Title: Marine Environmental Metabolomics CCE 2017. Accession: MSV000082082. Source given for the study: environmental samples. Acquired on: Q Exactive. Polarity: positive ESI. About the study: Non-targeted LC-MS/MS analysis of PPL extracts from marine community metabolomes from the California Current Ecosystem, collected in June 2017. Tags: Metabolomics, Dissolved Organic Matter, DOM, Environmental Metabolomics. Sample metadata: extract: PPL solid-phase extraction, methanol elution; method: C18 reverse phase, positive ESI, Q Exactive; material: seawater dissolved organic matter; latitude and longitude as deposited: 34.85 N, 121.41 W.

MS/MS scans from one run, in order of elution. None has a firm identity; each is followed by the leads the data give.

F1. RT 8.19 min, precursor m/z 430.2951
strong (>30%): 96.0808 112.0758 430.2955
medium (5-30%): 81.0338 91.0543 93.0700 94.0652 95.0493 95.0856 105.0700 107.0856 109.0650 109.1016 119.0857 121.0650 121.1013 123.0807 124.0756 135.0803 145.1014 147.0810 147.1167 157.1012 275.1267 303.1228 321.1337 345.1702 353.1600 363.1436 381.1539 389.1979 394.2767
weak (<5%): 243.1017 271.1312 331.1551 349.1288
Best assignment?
Small ions: 147.1167 C11H15+, 135.0803 C9H11O+, 124.0756 C7H10NO+, 123.0807 C8H11O+, 121.1013 C9H13+, 121.0650 C8H9O+, 119.0857 C9H11+, 112.0758 C6H10NO+, 109.1016 C8H13+, 109.0650 C7H9O+, 107.0856 C8H11+, 105.0700 C8H9+, 96.0808 C6H10N+, 95.0856 C7H11+, 95.0493 C6H7O+, 94.0652 C6H8N+, 93.0700 C7H9+, 91.0543 C7H7+, 81.0338 C5H5O+.

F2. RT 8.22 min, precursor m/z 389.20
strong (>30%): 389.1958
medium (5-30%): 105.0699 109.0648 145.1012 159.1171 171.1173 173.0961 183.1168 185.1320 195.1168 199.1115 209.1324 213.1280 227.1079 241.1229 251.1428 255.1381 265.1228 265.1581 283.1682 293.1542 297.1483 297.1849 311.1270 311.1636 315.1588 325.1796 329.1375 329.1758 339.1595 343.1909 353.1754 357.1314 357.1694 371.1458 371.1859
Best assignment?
Likely calcium adduct ion: CaC18H36NO3Cl+. Estimated probability 0.50.

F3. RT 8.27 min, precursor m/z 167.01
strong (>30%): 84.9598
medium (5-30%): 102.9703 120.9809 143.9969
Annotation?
Likely calcium adduct ion: CaC3H8N2O2Na+. Estimated probability 0.86.

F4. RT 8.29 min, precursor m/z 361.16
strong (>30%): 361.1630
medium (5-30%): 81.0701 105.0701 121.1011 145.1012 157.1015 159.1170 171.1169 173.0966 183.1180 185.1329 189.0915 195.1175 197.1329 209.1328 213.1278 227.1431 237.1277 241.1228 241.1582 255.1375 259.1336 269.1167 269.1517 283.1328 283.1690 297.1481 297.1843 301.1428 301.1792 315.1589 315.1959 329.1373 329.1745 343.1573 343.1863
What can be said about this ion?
Likely calcium adduct ion: CaC15H31NO4S+. Estimated probability 0.52.

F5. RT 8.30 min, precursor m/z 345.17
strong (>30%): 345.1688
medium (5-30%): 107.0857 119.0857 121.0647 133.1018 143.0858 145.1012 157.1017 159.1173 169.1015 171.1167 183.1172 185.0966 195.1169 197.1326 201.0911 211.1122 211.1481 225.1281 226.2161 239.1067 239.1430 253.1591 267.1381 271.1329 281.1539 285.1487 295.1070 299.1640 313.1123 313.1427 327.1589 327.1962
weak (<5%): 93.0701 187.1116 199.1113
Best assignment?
Small ions: 171.1167 C13H15+, 169.1015 C13H13+, 159.1173 C12H15+, 143.0858 C11H11+, 133.1018 C10H13+, 121.0647 C8H9O+, 119.0857 C9H11+, 107.0857 C8H11+, 93.0701 C7H9+.

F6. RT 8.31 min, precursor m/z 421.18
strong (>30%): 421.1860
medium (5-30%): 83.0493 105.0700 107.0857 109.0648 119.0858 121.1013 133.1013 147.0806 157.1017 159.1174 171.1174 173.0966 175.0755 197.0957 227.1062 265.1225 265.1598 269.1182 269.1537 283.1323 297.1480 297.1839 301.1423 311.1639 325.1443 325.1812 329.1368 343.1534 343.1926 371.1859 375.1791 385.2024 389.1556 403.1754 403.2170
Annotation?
Small ions: 171.1174 C13H15+, 159.1174 C12H15+, 133.1013 C10H13+, 121.1013 C9H13+, 119.0858 C9H11+, 109.0648 C7H9O+, 107.0857 C8H11+, 105.0700 C8H9+, 83.0493 C5H7O+.

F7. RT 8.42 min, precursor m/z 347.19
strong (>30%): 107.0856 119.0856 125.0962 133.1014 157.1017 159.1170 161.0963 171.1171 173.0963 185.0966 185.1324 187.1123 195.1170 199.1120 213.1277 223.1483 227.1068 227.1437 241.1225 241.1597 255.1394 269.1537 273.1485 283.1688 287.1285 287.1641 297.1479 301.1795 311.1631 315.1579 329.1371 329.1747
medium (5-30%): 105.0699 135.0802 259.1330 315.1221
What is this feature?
Likely calcium adduct ion: CaC16H34NO2Cl+. Estimated probability 0.62.

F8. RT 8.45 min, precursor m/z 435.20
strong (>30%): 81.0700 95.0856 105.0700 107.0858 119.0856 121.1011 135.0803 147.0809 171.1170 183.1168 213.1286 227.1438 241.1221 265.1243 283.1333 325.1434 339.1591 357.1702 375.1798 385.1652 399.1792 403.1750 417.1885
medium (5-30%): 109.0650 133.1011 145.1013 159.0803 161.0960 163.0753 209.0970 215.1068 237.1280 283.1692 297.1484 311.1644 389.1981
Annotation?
Small ions: 171.1170 C13H15+, 135.0803 C9H11O+, 133.1011 C10H13+, 121.1011 C9H13+, 119.0856 C9H11+, 109.0650 C7H9O+, 107.0858 C8H11+, 105.0700 C8H9+, 95.0856 C7H11+, 81.0700 C6H9+.

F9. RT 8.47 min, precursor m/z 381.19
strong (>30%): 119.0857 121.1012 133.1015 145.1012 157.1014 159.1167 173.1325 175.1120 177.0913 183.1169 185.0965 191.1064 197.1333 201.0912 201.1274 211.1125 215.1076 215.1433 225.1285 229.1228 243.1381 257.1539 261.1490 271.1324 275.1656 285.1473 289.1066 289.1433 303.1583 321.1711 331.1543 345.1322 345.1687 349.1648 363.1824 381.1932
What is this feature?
Small ions: 173.1325 C13H17+, 159.1167 C12H15+, 133.1015 C10H13+, 121.1012 C9H13+, 119.0857 C9H11+.

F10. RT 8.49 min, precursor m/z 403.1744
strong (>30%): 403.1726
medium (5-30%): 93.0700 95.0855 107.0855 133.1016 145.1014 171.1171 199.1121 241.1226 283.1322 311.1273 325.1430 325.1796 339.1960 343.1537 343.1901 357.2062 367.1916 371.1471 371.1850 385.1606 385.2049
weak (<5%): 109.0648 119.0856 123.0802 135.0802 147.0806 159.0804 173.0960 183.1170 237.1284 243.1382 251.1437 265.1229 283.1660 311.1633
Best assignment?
Likely calcium adduct ion: CaC16H31N2O7+. Estimated probability 0.62.

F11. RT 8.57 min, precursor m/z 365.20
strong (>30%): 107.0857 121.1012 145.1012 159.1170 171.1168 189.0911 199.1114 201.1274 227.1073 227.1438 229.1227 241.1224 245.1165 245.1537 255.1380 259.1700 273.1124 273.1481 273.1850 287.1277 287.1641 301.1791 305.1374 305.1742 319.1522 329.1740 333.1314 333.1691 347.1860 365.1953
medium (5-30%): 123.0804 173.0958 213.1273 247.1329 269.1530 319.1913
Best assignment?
Likely calcium adduct ion: CaC16H36NO3Cl+. This scan alone may not settle the call. Estimated probability 0.67.

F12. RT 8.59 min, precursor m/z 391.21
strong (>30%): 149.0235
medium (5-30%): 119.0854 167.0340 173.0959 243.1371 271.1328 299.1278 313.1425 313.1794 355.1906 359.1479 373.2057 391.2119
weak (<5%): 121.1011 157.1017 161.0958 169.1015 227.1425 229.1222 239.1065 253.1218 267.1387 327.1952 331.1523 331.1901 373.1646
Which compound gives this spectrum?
Small ions: 119.0854 C9H11+.

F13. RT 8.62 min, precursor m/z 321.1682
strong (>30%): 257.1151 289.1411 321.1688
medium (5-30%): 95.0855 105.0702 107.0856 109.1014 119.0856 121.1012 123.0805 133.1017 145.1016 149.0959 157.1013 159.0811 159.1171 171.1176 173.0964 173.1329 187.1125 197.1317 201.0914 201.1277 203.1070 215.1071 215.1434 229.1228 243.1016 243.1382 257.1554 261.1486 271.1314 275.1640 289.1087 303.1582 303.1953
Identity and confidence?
Small ions: 173.1329 C13H17+, 171.1176 C13H15+, 159.1171 C12H15+, 149.0959 C10H13O+, 133.1017 C10H13+, 123.0805 C8H11O+, 121.1012 C9H13+, 119.0856 C9H11+, 109.1014 C8H13+, 107.0856 C8H11+, 105.0702 C8H9+, 95.0855 C7H11+.

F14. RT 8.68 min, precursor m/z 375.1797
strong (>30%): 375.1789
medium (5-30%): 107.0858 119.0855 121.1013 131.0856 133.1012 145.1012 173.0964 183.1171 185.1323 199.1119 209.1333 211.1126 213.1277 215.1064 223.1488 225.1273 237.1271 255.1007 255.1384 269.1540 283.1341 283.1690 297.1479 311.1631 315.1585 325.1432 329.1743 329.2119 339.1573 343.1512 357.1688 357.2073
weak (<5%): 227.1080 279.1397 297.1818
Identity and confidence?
Small ions: 133.1012 C10H13+, 131.0856 C10H11+, 121.1013 C9H13+, 119.0855 C9H11+, 107.0858 C8H11+.

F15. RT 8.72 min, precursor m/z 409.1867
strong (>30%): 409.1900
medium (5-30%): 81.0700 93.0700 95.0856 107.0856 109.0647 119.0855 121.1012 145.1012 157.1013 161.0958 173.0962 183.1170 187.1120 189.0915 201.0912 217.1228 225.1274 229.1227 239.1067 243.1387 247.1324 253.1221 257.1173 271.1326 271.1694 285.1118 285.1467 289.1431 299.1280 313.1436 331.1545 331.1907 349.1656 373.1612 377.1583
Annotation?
Likely calcium adduct ion: CaC18H34O6Na+. Estimated probability 0.59.
